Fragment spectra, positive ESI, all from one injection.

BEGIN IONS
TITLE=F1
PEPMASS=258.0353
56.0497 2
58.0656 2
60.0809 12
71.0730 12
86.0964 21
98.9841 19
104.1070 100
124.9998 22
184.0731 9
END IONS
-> Formula: undetermined. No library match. tR 516 s. Energy setting: 57.

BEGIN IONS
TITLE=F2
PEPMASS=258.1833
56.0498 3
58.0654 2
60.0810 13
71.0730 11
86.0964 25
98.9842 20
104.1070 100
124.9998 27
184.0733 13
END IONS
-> Low-mass fragments fit 104.1070 C5H14NO+, 86.0964 C5H12N+, 60.0810 C3H10N+. Commonly read as 104.1070 (choline), though other structures fit. Formula: undetermined. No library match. The spectrum may be mixed. tR 517 s. Energy setting: 57.

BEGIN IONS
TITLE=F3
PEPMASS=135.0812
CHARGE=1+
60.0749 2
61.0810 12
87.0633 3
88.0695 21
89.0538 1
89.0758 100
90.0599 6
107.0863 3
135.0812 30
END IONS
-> Mass differences fit CH2O2 to 89.0758, C2H2O3 to 61.0810. Formula: undetermined. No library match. tR 517 s. Energy setting: 57.

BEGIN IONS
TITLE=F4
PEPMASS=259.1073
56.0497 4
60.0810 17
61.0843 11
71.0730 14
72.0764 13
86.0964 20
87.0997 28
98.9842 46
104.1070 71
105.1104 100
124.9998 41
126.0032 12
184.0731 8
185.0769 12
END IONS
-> Low-mass fragments fit 104.1070 C5H14NO+, 86.0964 C5H12N+, 60.0810 C3H10N+. Commonly read as 104.1070 (choline), though other structures fit. Formula: undetermined. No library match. The spectrum may be mixed. tR 517 s. Energy setting: 57.

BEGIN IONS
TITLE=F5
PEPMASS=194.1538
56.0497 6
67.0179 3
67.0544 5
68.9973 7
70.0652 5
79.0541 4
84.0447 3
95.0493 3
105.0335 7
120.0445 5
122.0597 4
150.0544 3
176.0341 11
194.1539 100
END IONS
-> Best ion formula, uncertain: C12H20NO+. Confidence 0.54. tR 518 s. Energy setting: 57.
Peak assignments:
56.0497 C3H6N+
67.0179 C4H3O+
67.0544 C5H7+
70.0652 C4H8N+
79.0541 C6H7+
84.0447 C4H6NO+
95.0493 C6H7O+ (C6H13N lost)
105.0335 C7H5O+ (C5H15N lost)
122.0597 C7H8NO+ (C5H12 lost)
194.1539 precursor

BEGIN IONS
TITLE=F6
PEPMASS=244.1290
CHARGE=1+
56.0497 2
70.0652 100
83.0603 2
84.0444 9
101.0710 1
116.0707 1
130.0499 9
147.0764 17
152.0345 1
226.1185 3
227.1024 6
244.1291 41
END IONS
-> Likely Pro-Gln, NC(=O)CCC(NC(=O)C1CCCN1)C(=O)O or a close isomer (C10H17N3O4, [M+H]+). Confidence 0.83. tR 519 s. Energy setting: 57.
Possible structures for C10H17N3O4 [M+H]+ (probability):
Pro-Gln, NC(=O)CCC(NC(=O)C1CCCN1)C(=O)O (0.83)
not listed (0.17)
Peak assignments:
70.0652 C4H8N+
84.0444 C4H6NO+
130.0499 C5H8NO3+
147.0764 C5H11N2O3+ (C5H7NO lost)
227.1024 C10H15N2O4+ (NH3 lost)
244.1291 precursor

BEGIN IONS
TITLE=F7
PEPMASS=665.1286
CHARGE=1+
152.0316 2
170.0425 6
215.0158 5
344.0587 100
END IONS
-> Best ion formula, uncertain: C22H30N2NaO20+. Confidence 0.73. tR 519 s. Energy setting: 57.
Peak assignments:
170.0425 C5H9NNaO4+
215.0158 C6H8NaO7+
344.0587 C11H15NNaO10+

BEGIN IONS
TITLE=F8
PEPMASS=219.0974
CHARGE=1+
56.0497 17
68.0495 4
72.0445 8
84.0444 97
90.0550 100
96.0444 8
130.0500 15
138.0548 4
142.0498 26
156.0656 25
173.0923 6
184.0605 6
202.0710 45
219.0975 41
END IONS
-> [M+H]+ of C8H14N2O5, probably gamma-glutamyl-beta-alanine, NC(CCC(=O)NCCC(=O)O)C(=O)O. Confidence 0.77. tR 519 s. Energy setting: 57.
Possible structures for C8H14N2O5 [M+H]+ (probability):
gamma-glutamyl-beta-alanine, NC(CCC(=O)NCCC(=O)O)C(=O)O (0.77)
CC(NC(=O)CCC(N)C(=O)O)C(=O)O (0.04)
not listed (0.19)
Peak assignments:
56.0497 C3H6N+
68.0495 C4H6N+
72.0445 C3H6NO+
84.0444 C4H6NO+
90.0550 C3H8NO2+
96.0444 C5H6NO+
130.0500 C5H8NO3+ (C3H7NO2 lost)
138.0548 C7H8NO2+ (CH7NO3 lost)
142.0498 C6H8NO3+ (C2H7NO2 lost)
156.0656 C7H10NO3+ (CH5NO2 lost)
173.0923 C7H13N2O3+ (CH2O2 lost)
184.0605 C8H10NO4+ (H2O + NH3 lost)
202.0710 C8H12NO5+ (NH3 lost)
219.0975 precursor

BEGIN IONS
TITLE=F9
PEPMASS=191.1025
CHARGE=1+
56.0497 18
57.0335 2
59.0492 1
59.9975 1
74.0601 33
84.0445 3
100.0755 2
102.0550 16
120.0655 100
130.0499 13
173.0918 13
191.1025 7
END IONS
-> [M+H]+ of C7H14N2O4; a weak lead is alanyl-threonine, CC(N)C(=O)NC(C(=O)O)C(C)O or something close to it. Confidence 0.53. tR 521 s. Energy setting: 57.
Possible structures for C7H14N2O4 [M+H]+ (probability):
alanyl-threonine, CC(N)C(=O)NC(C(=O)O)C(C)O (0.53)
not listed (0.47)
Peak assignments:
56.0497 C3H6N+
74.0601 C3H8NO+
102.0550 C4H8NO2+ (C3H7NO2 lost)
120.0655 C4H10NO3+ (C3H5NO lost)
130.0499 C5H8NO3+ (C2H7NO lost)
173.0918 C7H13N2O3+ (H2O lost)
191.1025 precursor

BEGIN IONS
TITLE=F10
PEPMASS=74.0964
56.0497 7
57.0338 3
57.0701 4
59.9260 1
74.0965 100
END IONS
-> Best ion formula, uncertain: C4H12N+. tR 521 s. Energy setting: 57.

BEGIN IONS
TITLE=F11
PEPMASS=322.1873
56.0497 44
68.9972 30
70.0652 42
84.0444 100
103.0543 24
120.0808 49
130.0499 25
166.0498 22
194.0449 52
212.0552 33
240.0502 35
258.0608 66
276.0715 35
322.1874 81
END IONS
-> Low-mass fragments fit 130.0499 C5H8NO3+, 120.0808 C8H10N+, 103.0543 C8H7+, 84.0444 C4H6NO+, 70.0652 C4H8N+, 56.0497 C3H6N+. Commonly read as 120.0808 (phenylalanine immonium), 84.0444 (glutamate or glutamine fragment), 70.0652 (proline immonium), though other structures fit. Formula: undetermined. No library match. The spectrum may be mixed. tR 523 s. Energy setting: 57.

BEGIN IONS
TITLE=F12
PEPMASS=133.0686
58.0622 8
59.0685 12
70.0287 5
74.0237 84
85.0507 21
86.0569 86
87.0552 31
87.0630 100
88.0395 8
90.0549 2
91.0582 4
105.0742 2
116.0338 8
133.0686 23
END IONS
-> Mass differences fit CH2O2 to 87.0630. Formula: undetermined. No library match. The spectrum may be mixed. tR 524 s. Energy setting: 57.

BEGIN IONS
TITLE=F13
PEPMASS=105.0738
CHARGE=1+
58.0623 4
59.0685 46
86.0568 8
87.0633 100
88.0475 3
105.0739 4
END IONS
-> Mass differences fit H2O to 87.0633, CH2O2 to 59.0685. Formula: undetermined. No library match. tR 525 s. Energy setting: 57.

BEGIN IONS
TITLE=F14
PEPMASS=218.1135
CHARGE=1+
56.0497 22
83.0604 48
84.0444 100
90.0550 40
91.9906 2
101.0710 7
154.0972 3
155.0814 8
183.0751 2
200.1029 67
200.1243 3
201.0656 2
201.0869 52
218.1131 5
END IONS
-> [M+H]+ of C8H15N3O4; a weak lead is H-Gln-Ala-OH, CC(NC(=O)C(N)CCC(N)=O)C(=O)O or something close to it. Confidence 0.52. tR 525 s. Energy setting: 57.
Possible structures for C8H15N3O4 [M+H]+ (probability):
H-Gln-Ala-OH, CC(NC(=O)C(N)CCC(N)=O)C(=O)O (0.52)
not listed (0.48)
Peak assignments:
56.0497 C3H6N+
83.0604 C4H7N2+
84.0444 C4H6NO+
90.0550 C3H8NO2+
101.0710 C4H9N2O+
155.0814 C7H11N2O2+ (CH5NO2 lost)
200.1029 C8H14N3O3+ (H2O lost)
201.0869 C8H13N2O4+ (NH3 lost)
218.1131 precursor

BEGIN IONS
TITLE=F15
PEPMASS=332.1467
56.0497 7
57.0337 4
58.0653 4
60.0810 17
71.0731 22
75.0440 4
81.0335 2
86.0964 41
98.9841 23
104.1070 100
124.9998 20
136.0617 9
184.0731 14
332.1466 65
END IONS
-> Ion C11H27NO8P+, likely [M+H]+ of C11H26NO8P; structure open. Confidence 0.82. tR 525 s. Energy setting: 57.
Possible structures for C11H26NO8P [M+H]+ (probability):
C[N+](C)(C)CCOP(=O)([O-])OCC(O)COCC(O)CO (in silico) (0.17)
not listed (0.83)
Peak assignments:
56.0497 C3H6N+
60.0810 C3H10N+
86.0964 C5H12N+
98.9841 H4O4P+
104.1070 C5H14NO+
124.9998 C2H6O4P+
184.0731 C5H15NO4P+
332.1466 precursor

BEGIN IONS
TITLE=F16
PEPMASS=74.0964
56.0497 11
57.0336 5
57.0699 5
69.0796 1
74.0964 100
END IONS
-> Best ion formula, uncertain: C4H12N+. tR 527 s. Energy setting: 57.

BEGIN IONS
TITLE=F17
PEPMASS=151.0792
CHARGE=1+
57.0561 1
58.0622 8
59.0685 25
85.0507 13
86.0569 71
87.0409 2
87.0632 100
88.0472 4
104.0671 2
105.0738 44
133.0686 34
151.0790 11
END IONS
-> Mass differences fit H2O to 133.0686, CH2O2 to 105.0738, CH2O2 + H2O to 87.0632. Formula: undetermined. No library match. tR 527 s. Energy setting: 57.

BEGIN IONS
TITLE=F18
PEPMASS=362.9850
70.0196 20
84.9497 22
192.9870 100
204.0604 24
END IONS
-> Best ion formula, uncertain: C6H14NaO12P2+. Confidence 0.55. tR 528 s. Energy setting: 57.
Peak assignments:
192.9870 C3H7NaO6P+

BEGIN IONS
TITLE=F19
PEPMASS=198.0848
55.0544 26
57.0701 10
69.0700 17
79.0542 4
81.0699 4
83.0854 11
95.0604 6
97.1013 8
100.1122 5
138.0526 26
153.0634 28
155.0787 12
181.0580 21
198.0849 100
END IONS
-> [M+Na]+ of C6H13N3O3, probably Citrulline, NC(=O)NCCCC(N)C(=O)O. Confidence 0.76. The spectrum may be mixed. tR 528 s. Energy setting: 57.
Possible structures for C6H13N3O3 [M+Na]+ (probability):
Citrulline, NC(=O)NCCCC(N)C(=O)O (0.76)
not listed (0.24)
Peak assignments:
55.0544 C4H7+
57.0701 C4H9+
69.0700 C5H9+
95.0604 C5H7N2+
138.0526 C5H9NNaO2+ (CH4N2O lost)
153.0634 C5H10N2NaO2+ (CH3NO lost)
155.0787 C5H12N2NaO2+ (HNCO lost)
181.0580 C6H10N2NaO3+ (NH3 lost)
198.0849 precursor

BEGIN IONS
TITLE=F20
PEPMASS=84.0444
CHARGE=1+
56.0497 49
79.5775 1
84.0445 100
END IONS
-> Composition C4H6NO+; not identified further. May be an in-source fragment. Confidence 0.98. tR 528 s. Energy setting: 57.
Peak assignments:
56.0497 C3H6N+ (CO lost)
84.0445 precursor

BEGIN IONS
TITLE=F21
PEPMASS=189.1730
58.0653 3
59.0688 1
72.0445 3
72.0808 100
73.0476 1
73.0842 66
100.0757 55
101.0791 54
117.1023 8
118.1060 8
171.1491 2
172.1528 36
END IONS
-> Low-mass fragments fit 117.1023 C5H13N2O+, 100.0757 C5H10NO+, 72.0808 C4H10N+. Formula: undetermined. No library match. The spectrum may be mixed. tR 529 s. Energy setting: 57.

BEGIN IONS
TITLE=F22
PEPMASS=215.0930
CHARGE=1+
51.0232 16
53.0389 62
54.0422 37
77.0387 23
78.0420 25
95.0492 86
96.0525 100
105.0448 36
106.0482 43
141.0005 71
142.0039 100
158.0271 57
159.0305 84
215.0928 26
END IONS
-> Mass differences fit C4H8 to 159.0305. Low-mass fragments fit 105.0448 C6H5N2+, 95.0492 C6H7O+, 77.0387 C6H5+, 53.0389 C4H5+, 51.0232 C4H3+. Formula: undetermined. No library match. tR 530 s. Energy setting: 57.

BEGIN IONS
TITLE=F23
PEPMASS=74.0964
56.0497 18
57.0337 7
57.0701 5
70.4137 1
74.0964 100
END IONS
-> Best ion formula, uncertain: C4H12N+. tR 532 s. Energy setting: 57.

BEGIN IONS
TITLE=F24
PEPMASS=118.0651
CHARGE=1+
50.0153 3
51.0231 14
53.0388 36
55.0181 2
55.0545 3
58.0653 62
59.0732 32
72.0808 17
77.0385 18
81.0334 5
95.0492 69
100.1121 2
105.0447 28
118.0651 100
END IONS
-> Composition C8H8N+; not identified further. tR 532 s. Energy setting: 57.

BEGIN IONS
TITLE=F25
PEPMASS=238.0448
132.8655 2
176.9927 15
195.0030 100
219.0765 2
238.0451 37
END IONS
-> [M+Na]+ of C5H14NO6P, probably glycerol-3-phosphoethanolamine, NCCOP(=O)(O)OCC(O)CO. Confidence 0.77. tR 533 s. Energy setting: 57.
Possible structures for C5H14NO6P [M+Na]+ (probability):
glycerol-3-phosphoethanolamine, NCCOP(=O)(O)OCC(O)CO (0.77)
not listed (0.23)
Peak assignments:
176.9927 C3H7NaO5P+ (C2H7NO lost)
195.0030 C3H9NaO6P+ (C2H5N lost)
238.0451 precursor

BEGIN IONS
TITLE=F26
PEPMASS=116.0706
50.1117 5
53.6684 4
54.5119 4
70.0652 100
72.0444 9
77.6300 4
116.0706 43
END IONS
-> Ion C5H10NO2+, likely [M+H]+ of C5H9NO2; structure open. A better scan would help confirm this. Confidence 0.72. tR 534 s. Energy setting: 57.
Possible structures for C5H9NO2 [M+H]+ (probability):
Proline, O=C(O)C1CCCN1 (0.29)
not listed (0.71)
Peak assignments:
70.0652 C4H8N+ (CH2O2 lost)
72.0444 C3H6NO+ (C2H4O lost)
116.0706 precursor

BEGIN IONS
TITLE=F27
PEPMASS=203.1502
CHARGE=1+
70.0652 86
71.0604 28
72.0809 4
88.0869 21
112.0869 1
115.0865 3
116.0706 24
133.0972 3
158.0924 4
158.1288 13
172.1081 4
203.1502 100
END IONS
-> Tentatively Symmetric dimethylarginine, CN=C(NC)NCCCC(N)C(=O)O (C8H18N4O2, [M+H]+). Likely class: Carboxylic acids and derivatives. Confidence 0.52. tR 535 s. Energy setting: 57.
Possible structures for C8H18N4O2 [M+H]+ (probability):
Symmetric dimethylarginine, CN=C(NC)NCCCC(N)C(=O)O (0.52)
N,N-dimethylarginine, [H]N=C(NCCCC(N)C(=O)O)N(C)C (0.12)
not listed (0.36)
Peak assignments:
70.0652 C4H8N+
71.0604 C3H7N2+
72.0809 C4H10N+
88.0869 C3H10N3+
116.0706 C5H10NO2+ (C3H9N3 lost)
158.0924 C6H12N3O2+ (C2H7N lost)
158.1288 C7H16N3O+ (CH3NO lost)
172.1081 C7H14N3O2+ (CH5N lost)
203.1502 precursor

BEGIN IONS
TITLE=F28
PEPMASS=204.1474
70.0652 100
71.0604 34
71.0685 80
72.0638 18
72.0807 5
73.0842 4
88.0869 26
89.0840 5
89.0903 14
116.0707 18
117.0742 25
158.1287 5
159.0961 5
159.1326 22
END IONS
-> Low-mass fragments fit 88.0869 C3H10N3+, 72.0807 C4H10N+, 71.0604 C3H7N2+, 70.0652 C4H8N+. Commonly read as 70.0652 (proline immonium), though other structures fit. Formula: undetermined. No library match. The spectrum may be mixed. tR 535 s. Energy setting: 57.

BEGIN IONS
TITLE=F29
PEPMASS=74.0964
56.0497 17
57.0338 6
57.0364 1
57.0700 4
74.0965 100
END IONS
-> Best ion formula, uncertain: C4H12N+. May be an in-source fragment. tR 536 s. Energy setting: 57.

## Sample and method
Sample origin: Homo sapiens; Rickettsia parkeri
Instrument: Thermo Q Exactive HF hybrid Orbitrap
Run details: material: A549 cells; time: 4 days; treatment: Rickettsia parkeri infection; strain: A549; genotype: Rickettsia parkeri & human
Data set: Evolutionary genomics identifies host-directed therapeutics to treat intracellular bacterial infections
